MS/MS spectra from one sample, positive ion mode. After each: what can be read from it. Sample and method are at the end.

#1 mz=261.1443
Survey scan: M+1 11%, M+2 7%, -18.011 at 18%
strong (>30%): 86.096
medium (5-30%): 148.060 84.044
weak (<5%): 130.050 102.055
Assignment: Likely Leu-Glu, CC(C)CC(N)C(=O)NC(CCC(=O)O)C(=O)O or a close isomer (C11H20N2O5, [M+H]+). Likely class: Carboxylic acids and derivatives. It comes off at 8.0 min. CE 50.
Peaks: 148.060: C5H10NO4+; 130.050: C5H8NO3+; 102.055: C4H8NO2+; 86.096: C5H12N+; 84.044: C4H6NO+
Structure candidates for C11H20N2O5 [M+H]+, most likely first: 88% Leu-Glu, CC(C)CC(N)C(=O)NC(CCC(=O)O)C(=O)O; 12% not listed

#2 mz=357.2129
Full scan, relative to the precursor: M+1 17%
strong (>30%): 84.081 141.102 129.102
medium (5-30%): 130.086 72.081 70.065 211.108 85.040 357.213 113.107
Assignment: Ion C16H29N4O5+, likely [M+H]+ of C16H28N4O5; structure open. It comes off at 8.0 min. CE 50.
Peaks: 357.213: C16H29N4O5+ precursor; 211.108: C10H15N2O3+; 141.102: C7H13N2O+; 130.086: C6H12NO2+; 129.102: C6H13N2O+; 113.107: C6H13N2+; 85.040: C3H5N2O+; 84.081: C5H10N+; 72.081: C4H10N+; 70.065: C4H8N+
Structure candidates for C16H28N4O5 [M+H]+, most likely first: 26% PyroGlu-Val-Lys, CC(C)C(NC(=O)C1CCC(=O)N1)C(=O)NC(CCCCN)C(=O)O; 74% not listed

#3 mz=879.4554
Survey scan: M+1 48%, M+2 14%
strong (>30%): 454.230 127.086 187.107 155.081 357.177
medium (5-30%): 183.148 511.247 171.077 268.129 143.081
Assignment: Tentative composition C39H63N10O13+. It comes off at 8.0 min. CE 50.
Peaks: 511.247: C17H35N8O10+; 357.177: C15H25N4O6+; 187.107: C8H15N2O3+; 183.148: C10H19N2O+; 171.077: C7H11N2O3+; 155.081: C7H11N2O2+; 143.081: C6H11N2O2+; 127.086: C6H11N2O+

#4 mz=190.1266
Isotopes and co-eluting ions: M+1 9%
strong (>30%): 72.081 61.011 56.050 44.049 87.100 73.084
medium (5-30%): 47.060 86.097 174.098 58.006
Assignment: Composition C8H17N2O3+; not identified further. The selected precursor is its M+1 isotope peak. It comes off at 8.0 min. CE 50.

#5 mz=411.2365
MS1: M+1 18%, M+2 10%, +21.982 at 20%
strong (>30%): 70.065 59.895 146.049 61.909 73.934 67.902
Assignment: Composition C18H36KN4O4+; not identified further. This ion alone may not settle the call. Some main peaks are unassigned, so the spectrum may be mixed. It comes off at 8.0 min. CE 50.

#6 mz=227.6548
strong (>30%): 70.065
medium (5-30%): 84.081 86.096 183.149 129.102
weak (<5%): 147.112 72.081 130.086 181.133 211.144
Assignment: Unassigned. It comes off at 8.0 min. CE 50.

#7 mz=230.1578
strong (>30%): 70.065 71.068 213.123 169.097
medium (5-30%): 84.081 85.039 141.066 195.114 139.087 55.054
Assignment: Tentatively Pro-ile, CCC(C)C(NC(=O)C1CCCN1)C(=O)O or a related isomer (C11H20N2O3, [M+H]+). The selected precursor is its M+1 isotope peak. The spectrum may be mixed. It comes off at 8.0 min. CE 50.

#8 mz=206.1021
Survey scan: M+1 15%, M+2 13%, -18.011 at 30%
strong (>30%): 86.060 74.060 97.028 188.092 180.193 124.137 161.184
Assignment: Ion C8H16NO5+, likely [M+H]+ of C8H15NO5; structure open. It comes off at 8.0 min. CE 50.
Peaks: 188.092: C8H14NO4+ (loss of H2O); 97.028: C5H5O2+; 86.060: C4H8NO+; 74.060: C3H8NO+

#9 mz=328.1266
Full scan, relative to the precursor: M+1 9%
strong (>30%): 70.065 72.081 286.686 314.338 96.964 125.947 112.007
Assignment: Composition C12H23KN3O5+; not identified further. This ion alone may not settle the call. Some main peaks are unassigned, so the spectrum may be mixed. It comes off at 8.0 min. CE 50.

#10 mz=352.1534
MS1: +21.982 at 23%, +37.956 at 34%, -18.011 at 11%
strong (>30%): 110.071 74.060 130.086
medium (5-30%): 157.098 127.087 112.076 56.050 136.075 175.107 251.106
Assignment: Tentatively Thr-Thr-Met, CSCCC(NC(=O)C(NC(=O)C(N)C(C)O)C(C)O)C(=O)O or a related isomer (C13H25N3O6S, [M+H]+). It comes off at 8.0 min. CE 50.
Peaks: 251.106: C9H19N2O4S+; 175.107: C7H15N2O3+; 157.098: C7H13N2O2+; 136.075: C8H10NO+; 130.086: C6H12NO2+; 127.087: C6H11N2O+; 110.071: C5H8N3+; 74.060: C3H8NO+; 56.050: C3H6N+
Structure candidates for C13H25N3O6S [M+H]+, most likely first: 46% Thr-Thr-Met, CSCCC(NC(=O)C(NC(=O)C(N)C(C)O)C(C)O)C(=O)O; 54% not listed

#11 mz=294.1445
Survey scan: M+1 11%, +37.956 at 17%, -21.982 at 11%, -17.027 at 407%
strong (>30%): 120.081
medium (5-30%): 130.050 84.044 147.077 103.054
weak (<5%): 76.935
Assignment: Likely Phe-Gln, NC(=O)CCC(NC(=O)C(N)Cc1ccccc1)C(=O)O or a close isomer (C14H19N3O4, [M+H]+). Likely class: Carboxylic acids and derivatives. It comes off at 8.0 min. CE 50.
Peaks: 147.077: C5H11N2O3+; 130.050: C5H8NO3+; 120.081: C8H10N+; 103.054: C8H7+; 84.044: C4H6NO+
Structure candidates for C14H19N3O4 [M+H]+, most likely first: 73% Phe-Gln, NC(=O)CCC(NC(=O)C(N)Cc1ccccc1)C(=O)O; 27% not listed

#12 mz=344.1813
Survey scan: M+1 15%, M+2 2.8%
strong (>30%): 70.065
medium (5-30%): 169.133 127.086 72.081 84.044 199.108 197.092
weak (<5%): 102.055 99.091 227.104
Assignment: Tentatively Pro-Glu-Val, CC(C)C(NC(=O)C(CCC(=O)O)NC(=O)C1CCCN1)C(=O)O or a related isomer (C15H25N3O6, [M+H]+). It comes off at 8.0 min. CE 50.
Peaks: 199.108: C9H15N2O3+; 197.092: C9H13N2O3+; 169.133: C9H17N2O+; 127.086: C6H11N2O+; 84.044: C4H6NO+; 72.081: C4H10N+; 70.065: C4H8N+
Structure candidates for C15H25N3O6 [M+H]+, most likely first: 58% Pro-Glu-Val, CC(C)C(NC(=O)C(CCC(=O)O)NC(=O)C1CCCN1)C(=O)O; 42% not listed

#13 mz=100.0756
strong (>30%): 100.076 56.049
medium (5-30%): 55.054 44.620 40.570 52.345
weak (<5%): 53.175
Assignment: Composition C5H10NO+; not identified further. It comes off at 8.0 min. CE 50.
Peaks: 100.076: C5H10NO+ precursor; 56.049: C3H6N+ (loss of C2H4O); 55.054: C4H7+ (loss of CH3NO)

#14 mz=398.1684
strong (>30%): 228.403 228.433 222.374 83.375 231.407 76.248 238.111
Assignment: Tentative composition C16H29KN3O6+. This ion alone may not settle the call. Some main peaks are unassigned, so the spectrum may be mixed. The spectrum may be mixed. It comes off at 8.0 min. CE 50.

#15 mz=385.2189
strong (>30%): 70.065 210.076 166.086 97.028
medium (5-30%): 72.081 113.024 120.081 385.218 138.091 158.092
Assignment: Tentatively PyroGlu-Val-Arg, CC(C)C(NC(=O)C1CCC(=O)N1)C(=O)NC(CCCN=C(N)N)C(=O)O or a related isomer (C16H28N6O5, [M+H]+). Likely class: Polypeptides. This scan alone may not settle the call. The spectrum may be mixed. It comes off at 8.0 min. CE 50.
Peaks: 385.218: C16H29N6O5+ precursor; 210.076: C10H12NO4+; 166.086: C9H12NO2+; 158.092: C6H12N3O2+; 138.091: C8H12NO+; 120.081: C8H10N+; 113.024: C5H5O3+; 97.028: C5H5O2+; 72.081: C4H10N+; 70.065: C4H8N+
Structure candidates, most likely first: 64% PyroGlu-Val-Arg, CC(C)C(NC(=O)C1CCC(=O)N1)C(=O)NC(CCCN=C(N)N)C(=O)O as [M+H]+; 3% glutamylvalylarginine, CC(C)C(NC(=O)C(N)CCC(=O)O)C(=O)NC(CCCN=C(N)N)C(=O)O as [M+H-H2O]+; 33% not listed

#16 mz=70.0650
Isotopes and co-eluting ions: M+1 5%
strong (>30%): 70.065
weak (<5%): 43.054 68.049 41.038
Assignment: Composition C4H8N+; not identified further. Possibly formed in the source. It comes off at 8.0 min. CE 50.
Peaks: 70.065: C4H8N+ precursor; 43.054: C3H7+ (loss of HCN); 41.038: C3H5+ (loss of CH3N)

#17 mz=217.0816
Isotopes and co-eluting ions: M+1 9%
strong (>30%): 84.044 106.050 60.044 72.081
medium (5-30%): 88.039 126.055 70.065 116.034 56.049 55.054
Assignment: Tentatively O=C1CCC(C(=O)NC(CO)C(=O)O)N1 or a related isomer (C8H12N2O5, [M+H]+). Likely class: Carboxylic acids and derivatives. It comes off at 8.0 min. CE 50.
Peaks: 126.055: C6H8NO2+ (loss of C2H5NO3); 116.034: C4H6NO3+; 106.050: C3H8NO3+; 88.039: C3H6NO2+; 84.044: C4H6NO+; 72.081: C4H10N+; 70.065: C4H8N+; 60.044: C2H6NO+; 56.049: C3H6N+; 55.054: C4H7+
Structure candidates, most likely first: 35% O=C1CCC(C(=O)NC(CO)C(=O)O)N1 as [M+H]+; 9% H-glu-ser-oh, NC(CCC(=O)O)C(=O)NC(CO)C(=O)O as [M+H-H2O]+; 56% not listed

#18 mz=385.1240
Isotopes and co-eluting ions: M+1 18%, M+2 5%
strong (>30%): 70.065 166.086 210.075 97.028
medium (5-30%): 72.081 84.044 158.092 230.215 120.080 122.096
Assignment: By mass alone: 158.092 C6H12N3O2+, 122.096 C8H12N+, 97.028 C5H5O2+, 84.044 C4H6NO+, 72.081 C4H10N+, 70.065 C4H8N+. It comes off at 8.0 min. CE 50.

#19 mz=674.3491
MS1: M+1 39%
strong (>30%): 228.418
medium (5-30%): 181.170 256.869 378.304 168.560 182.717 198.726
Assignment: Composition C32H48N7O9+; not identified further. This scan alone may not settle the call. Some main peaks are unassigned, so the spectrum may be mixed. It comes off at 8.0 min. CE 50.

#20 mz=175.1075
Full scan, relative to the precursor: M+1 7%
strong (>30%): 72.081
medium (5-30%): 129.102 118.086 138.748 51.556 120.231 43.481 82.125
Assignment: Likely Gly-Val, CC(C)C(NC(=O)CN)C(=O)O or a close isomer (C7H14N2O3, [M+H]+). Likely class: Carboxylic acids and derivatives. It comes off at 8.1 min. CE 50.
Peaks: 129.102: C6H13N2O+ (loss of CH2O2); 118.086: C5H12NO2+ (loss of C2H3NO); 72.081: C4H10N+
Structure candidates for C7H14N2O3 [M+H]+, most likely first: 80% Gly-Val, CC(C)C(NC(=O)CN)C(=O)O; 20% not listed

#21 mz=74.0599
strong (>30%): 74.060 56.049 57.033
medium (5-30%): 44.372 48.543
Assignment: Ion C3H8NO+, likely [M+H]+ of C3H7NO; structure open. It comes off at 8.1 min. CE 50.
Peaks: 74.060: C3H8NO+ precursor; 57.033: C3H5O+ (loss of NH3); 56.049: C3H6N+ (loss of H2O)
Structure candidates for C3H7NO [M+H]+, most likely first: 39% Aminoacetone, CC(=O)CN; 9% Propanamide, CCC(N)=O; 3% 2-aminoprop-2-en-1-ol, C=C(N)CO; 49% not listed

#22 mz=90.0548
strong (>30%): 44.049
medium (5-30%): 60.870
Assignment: Composition C3H8NO2+; not identified further. This scan alone may not settle the call. It comes off at 8.1 min. CE 50.
Peaks: 44.049: C2H6N+ (loss of CH2O2)
Structure candidates for C3H7NO2 [M+H]+, most likely first: 9% Alanine, CC(N)C(=O)O; 3% beta-Alanine, NCCC(=O)O; 3% Sarcosine, CNCC(=O)O; 85% not listed

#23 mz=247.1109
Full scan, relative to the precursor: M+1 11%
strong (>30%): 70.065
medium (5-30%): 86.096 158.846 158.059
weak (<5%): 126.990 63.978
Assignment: Likely Methionylproline, CSCCC(N)C(=O)N1CCCC1C(=O)O or a close isomer (C10H18N2O3S, [M+H]+). Likely class: Carboxylic acids and derivatives. It comes off at 8.1 min. CE 50.
Peaks: 86.096: C5H12N+; 70.065: C4H8N+
Structure candidates for C10H18N2O3S [M+H]+, most likely first: 71% Methionylproline, CSCCC(N)C(=O)N1CCCC1C(=O)O; 4% Prolyl-Methionine, CSCCC(NC(=O)C1CCCN1)C(=O)O; 25% not listed

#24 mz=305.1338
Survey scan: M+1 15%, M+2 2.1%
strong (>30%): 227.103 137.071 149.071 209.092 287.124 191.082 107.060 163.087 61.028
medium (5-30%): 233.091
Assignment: Likely Deoxyfructosazine, OCC(O)C(O)Cc1cnc(C(O)C(O)C(O)CO)cn1 or a close isomer (C12H20N2O7, [M+H]+). Likely class: Diazines. It comes off at 8.1 min. CE 50.
Peaks: 287.124: C12H19N2O6+ (loss of H2O); 233.091: C12H13N2O3+ (loss of H8O4); 227.103: C10H15N2O4+ (loss of C2H6O3); 209.092: C10H13N2O3+ (loss of C2H8O4); 191.082: C10H11N2O2+; 163.087: C9H11N2O+; 149.071: C8H9N2O+; 137.071: C7H9N2O+; 107.060: C6H7N2+; 61.028: C2H5O2+
Structure candidates for C12H20N2O7 [M+H]+, most likely first: 30% Deoxyfructosazine, OCC(O)C(O)Cc1cnc(C(O)C(O)C(O)CO)cn1; 11% OCC(O)C(O)Cc1cncc(C(O)C(O)C(O)CO)n1; 59% not listed

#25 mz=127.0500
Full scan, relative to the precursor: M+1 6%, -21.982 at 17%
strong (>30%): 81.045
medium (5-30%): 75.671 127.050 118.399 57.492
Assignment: Ion C5H7N2O2+, likely [M+H]+ of C5H6N2O2; structure open. This scan alone may not settle the call. It comes off at 8.1 min. CE 50.
Peaks: 127.050: C5H7N2O2+ precursor; 81.045: C4H5N2+ (loss of CH2O2)
Structure candidates for C5H6N2O2 [M+H]+, most likely first: 33% 4-imidazoleacetic acid, O=C(O)Cc1cnc[nH]1; 11% 1-Imidazoleacetic acid, O=C(O)Cn1ccnc1; 56% not listed

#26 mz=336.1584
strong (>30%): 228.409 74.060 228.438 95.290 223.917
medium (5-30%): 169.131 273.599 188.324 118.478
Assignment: Composition C13H26N3O5S+; not identified further. This scan alone may not settle the call. Some main peaks are unassigned, so the spectrum may be mixed. The spectrum may be mixed. It comes off at 8.1 min. CE 50.

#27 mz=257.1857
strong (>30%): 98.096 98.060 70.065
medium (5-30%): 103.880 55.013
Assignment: Tentative composition C13H25N2O3+. The spectrum may be mixed. It comes off at 8.1 min. CE 50.
Peaks: 98.096: C6H12N+; 98.060: C5H8NO+; 70.065: C4H8N+

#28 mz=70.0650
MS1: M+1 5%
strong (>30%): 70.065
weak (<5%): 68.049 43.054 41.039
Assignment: Composition C4H8N+; not identified further. It comes off at 8.1 min. CE 50.
Peaks: 70.065: C4H8N+ precursor; 43.054: C3H7+ (loss of HCN); 41.039: C3H5+ (loss of CH3N)

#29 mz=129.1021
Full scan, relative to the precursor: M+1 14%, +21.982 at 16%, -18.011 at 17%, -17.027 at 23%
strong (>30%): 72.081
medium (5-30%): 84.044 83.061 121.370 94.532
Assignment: Composition C6H13N2O+; not identified further. Possibly formed in the source. It comes off at 8.1 min. CE 50.
Peaks: 84.044: C4H6NO+ (loss of C2H7N); 83.061: C4H7N2+ (loss of C2H6O); 72.081: C4H10N+ (loss of C2H3NO)

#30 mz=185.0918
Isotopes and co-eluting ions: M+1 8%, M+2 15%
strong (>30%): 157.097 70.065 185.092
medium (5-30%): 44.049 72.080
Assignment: Ion C8H13N2O3+, likely [M+H]+ of C8H12N2O3; structure open. It comes off at 8.1 min. CE 50.
Peaks: 185.092: C8H13N2O3+ precursor; 157.097: C7H13N2O2+ (loss of CO); 72.080: C4H10N+; 70.065: C4H8N+; 44.049: C2H6N+

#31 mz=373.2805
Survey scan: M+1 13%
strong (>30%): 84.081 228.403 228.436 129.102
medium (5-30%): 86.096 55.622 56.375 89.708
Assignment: Tentatively Leu-Lys-Leu, CC(C)CC(N)C(=O)NC(CCCCN)C(=O)NC(CC(C)C)C(=O)O or a related isomer (C18H36N4O4, [M+H]+). Some main peaks are unassigned, so the spectrum may be mixed. It comes off at 8.1 min. CE 50.

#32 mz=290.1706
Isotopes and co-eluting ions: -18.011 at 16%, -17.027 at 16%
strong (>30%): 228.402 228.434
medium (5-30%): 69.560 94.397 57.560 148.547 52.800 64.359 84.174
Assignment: Tentative composition C12H24N3O5+. This scan alone may not settle the call. Some main peaks are unassigned, so the spectrum may be mixed. It comes off at 8.1 min. CE 50.

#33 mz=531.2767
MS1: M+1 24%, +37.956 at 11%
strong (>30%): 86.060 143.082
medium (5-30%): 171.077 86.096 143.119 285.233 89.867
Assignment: Composition C22H39N6O9+; not identified further. Likely class: Carboxylic acids and derivatives. This scan alone may not settle the call. It comes off at 8.1 min. CE 50.
Peaks: 285.233: C19H29N2+; 171.077: C7H11N2O3+; 143.082: C6H11N2O2+; 86.096: C5H12N+; 86.060: C4H8NO+

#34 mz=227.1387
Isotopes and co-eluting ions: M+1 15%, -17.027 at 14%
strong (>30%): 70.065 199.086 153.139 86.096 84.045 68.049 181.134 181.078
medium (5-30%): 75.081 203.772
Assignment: Ion C11H19N2O3+, likely [M+H]+ of C11H18N2O3; structure open. Likely class: Carboxylic acids and derivatives. It comes off at 8.1 min. CE 50.
Peaks: 181.134: C10H17N2O+ (loss of CH2O2); 153.139: C9H17N2+ (loss of C2H2O3); 86.096: C5H12N+; 84.045: C4H6NO+; 75.081: C4H11O+; 70.065: C4H8N+; 68.049: C4H6N+
Structure candidates for C11H18N2O3 [M+H]+, most likely first: 7% CCC(C)C(NC(=O)C1CC=CN1)C(=O)O (in silico); 5% CC(C)CC1NC(=O)C2C(O)CCN2C1=O; 3% cyclo(L-Leu-L-4-Hyp), CC(C)CC1NC(=O)C2CC(O)CN2C1=O; 85% not listed

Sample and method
Mass spectrometer: Thermo Orbitrap Exploris 240
Run type: pooled QC
This injection: material: Bacterial cells
Dataset: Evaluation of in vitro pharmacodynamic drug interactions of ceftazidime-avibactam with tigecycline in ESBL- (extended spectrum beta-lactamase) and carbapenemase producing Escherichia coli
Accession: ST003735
